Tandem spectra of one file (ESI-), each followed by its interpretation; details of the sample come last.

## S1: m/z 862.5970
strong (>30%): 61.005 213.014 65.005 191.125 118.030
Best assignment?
Tentative composition C49H85NO9P-. The spectrum may be mixed. Elutes at 850 s.

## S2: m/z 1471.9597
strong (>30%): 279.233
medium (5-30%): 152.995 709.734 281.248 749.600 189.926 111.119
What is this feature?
Likely formula C81H144O17P2 ([M+Na-2H]-, ion C81H142NaO17P2-). This ion alone may not settle the call. Estimated probability 0.72. Elutes at 852 s.
Assigned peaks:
  111.119 C8H15-
  152.995 CH7NaO5P-
  279.233 C18H31O2-
  281.248 C16H34NaO2-

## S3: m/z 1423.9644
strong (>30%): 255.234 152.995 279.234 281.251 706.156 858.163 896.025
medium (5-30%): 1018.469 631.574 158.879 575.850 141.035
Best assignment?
A weak lead: CL 70:6, C79H142O17P2, [M-H]-. Elutes at 858 s.

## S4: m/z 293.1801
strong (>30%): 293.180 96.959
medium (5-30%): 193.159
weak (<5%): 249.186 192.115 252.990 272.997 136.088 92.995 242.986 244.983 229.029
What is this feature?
Likely formula C14H30O4S ([M-H]-, ion C14H29O4S-). Elutes at 860 s.

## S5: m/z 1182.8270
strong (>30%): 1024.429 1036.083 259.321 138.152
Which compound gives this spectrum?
Tentative composition C62H108N11O11-. This ion alone may not settle the call. Some main peaks are unassigned, so the spectrum may be mixed. Elutes at 860 s.

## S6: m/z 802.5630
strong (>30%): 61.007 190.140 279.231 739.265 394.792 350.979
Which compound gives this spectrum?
Tentative composition C43H81NO10P-. This scan alone may not settle the call. Some main peaks are unassigned, so the spectrum may be mixed. Elutes at 860 s.

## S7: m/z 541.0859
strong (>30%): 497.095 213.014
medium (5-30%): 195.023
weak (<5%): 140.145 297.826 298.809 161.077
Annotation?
Tentative formulas, best first: C24H21N4O7S2- (score 0.09, explains 80%). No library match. Elutes at 861 s.

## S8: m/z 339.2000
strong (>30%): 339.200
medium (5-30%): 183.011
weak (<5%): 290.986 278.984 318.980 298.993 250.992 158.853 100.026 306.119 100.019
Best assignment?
Likely formula C19H32O3S ([M-H]-, ion C19H31O3S-). Elutes at 861 s.

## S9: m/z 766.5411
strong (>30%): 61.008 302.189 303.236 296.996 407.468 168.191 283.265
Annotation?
Tentative composition C43H77NO8P-. Estimated probability 0.59. Elutes at 863 s.
Assigned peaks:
  283.265 C18H35O2-
  302.189 C15H29NO3P-

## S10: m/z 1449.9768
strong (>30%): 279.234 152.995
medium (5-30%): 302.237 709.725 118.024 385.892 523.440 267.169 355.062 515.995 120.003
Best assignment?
Tentative composition C81H143O17P2-. This scan alone may not settle the call. Elutes at 865 s.

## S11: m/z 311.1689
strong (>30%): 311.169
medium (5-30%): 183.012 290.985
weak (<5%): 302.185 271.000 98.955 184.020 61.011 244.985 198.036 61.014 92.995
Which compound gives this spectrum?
Likely formula C17H28O3S ([M-H]-, ion C17H27O3S-). Elutes at 868 s.

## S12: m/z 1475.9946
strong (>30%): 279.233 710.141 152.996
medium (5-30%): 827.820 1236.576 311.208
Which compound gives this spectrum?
A weak lead: CL 74:8, C83H146O17P2, [M-H]-. This scan alone may not settle the call. Estimated probability 0.55. Elutes at 870 s.
Assigned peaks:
  152.996 C3H6O5P-
  279.233 C18H31O2-

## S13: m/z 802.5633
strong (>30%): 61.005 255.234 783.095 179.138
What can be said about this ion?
The ion is C43H81NO10P-. This scan alone may not settle the call. Some main peaks are unassigned, so the spectrum may be mixed. Elutes at 871 s.

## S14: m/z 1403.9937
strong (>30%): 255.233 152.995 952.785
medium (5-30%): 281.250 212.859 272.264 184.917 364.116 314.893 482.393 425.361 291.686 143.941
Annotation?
Tentative composition C77H145O17P2-. This scan alone may not settle the call. Elutes at 878 s.

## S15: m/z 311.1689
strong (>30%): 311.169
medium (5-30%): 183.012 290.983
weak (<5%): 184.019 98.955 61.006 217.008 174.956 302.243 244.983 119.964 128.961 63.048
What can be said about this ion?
Likely formula C17H28O3S ([M-H]-, ion C17H27O3S-). Elutes at 879 s.

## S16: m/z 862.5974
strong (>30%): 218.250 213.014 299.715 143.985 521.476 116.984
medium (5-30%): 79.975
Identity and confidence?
Tentative composition C49H85NO9P-. The spectrum may be mixed. Elutes at 879 s.

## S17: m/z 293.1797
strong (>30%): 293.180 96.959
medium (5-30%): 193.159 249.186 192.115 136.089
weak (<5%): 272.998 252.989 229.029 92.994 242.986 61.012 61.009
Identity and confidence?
Likely formula C14H30O4S ([M-H]-, ion C14H29O4S-). Elutes at 882 s.

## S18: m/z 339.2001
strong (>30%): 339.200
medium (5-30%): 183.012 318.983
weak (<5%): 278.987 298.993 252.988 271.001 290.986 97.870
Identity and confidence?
Likely formula C19H32O3S ([M-H]-, ion C19H31O3S-). Elutes at 883 s.

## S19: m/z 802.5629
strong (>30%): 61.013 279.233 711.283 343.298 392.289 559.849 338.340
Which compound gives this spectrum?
Tentative composition C43H81NO10P-. Elutes at 884 s.

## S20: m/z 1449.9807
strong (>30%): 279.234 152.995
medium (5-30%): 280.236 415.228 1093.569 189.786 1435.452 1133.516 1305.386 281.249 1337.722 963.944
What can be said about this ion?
Tentative composition C81H143O17P2-. Estimated probability 0.74. Elutes at 887 s.
Assigned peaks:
  279.234 C18H31O2-
  281.249 C18H33O2-

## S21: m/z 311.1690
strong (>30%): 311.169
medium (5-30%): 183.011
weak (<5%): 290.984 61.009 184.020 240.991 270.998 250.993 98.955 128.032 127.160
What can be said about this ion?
The ion is C17H27O3S-. Elutes at 891 s.

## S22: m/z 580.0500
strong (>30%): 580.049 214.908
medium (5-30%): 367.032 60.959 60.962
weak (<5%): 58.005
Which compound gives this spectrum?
Likely inorganic or metal-containing ion. Estimated probability 0.80. Elutes at 898 s.

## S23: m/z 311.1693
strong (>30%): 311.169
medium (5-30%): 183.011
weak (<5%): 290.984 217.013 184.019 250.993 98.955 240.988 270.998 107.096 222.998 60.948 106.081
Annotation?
Likely formula C17H28O3S ([M-H]-, ion C17H27O3S-). Elutes at 902 s.

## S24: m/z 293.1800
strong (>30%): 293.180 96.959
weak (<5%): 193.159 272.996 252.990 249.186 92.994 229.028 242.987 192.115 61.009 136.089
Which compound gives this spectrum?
Likely formula C14H30O4S ([M-H]-, ion C14H29O4S-). Elutes at 905 s.

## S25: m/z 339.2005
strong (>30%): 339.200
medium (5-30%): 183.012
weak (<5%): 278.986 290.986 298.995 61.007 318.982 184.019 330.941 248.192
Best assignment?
Likely formula C19H32O3S ([M-H]-, ion C19H31O3S-). Elutes at 906 s.

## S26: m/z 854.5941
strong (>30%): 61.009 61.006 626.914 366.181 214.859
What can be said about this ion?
Tentative composition C47H85NO10P-. This scan alone may not settle the call. Some main peaks are unassigned, so the spectrum may be mixed. Elutes at 909 s.

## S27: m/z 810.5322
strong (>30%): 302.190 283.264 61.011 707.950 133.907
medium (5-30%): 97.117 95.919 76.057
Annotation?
Tentative composition C44H77NO10P-. This scan alone may not settle the call. Some main peaks are unassigned, so the spectrum may be mixed. Elutes at 910 s.

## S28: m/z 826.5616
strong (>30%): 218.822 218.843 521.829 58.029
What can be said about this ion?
Tentative composition C45H81NO10P-. Some main peaks are unassigned, so the spectrum may be mixed. Elutes at 911 s.

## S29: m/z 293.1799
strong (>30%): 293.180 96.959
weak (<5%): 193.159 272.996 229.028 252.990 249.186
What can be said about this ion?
Likely formula C14H30O4S ([M-H]-, ion C14H29O4S-). Elutes at 915 s.

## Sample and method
Organism or sample type: Mus musculus
MS platform: Thermo Q Exactive HF-X Orbitrap
Study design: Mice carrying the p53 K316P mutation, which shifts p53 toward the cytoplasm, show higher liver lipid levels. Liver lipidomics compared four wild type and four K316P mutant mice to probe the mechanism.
Strain: C57BL/6J
Material: liver
Extract: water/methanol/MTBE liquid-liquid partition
Genotype: wild type
Method: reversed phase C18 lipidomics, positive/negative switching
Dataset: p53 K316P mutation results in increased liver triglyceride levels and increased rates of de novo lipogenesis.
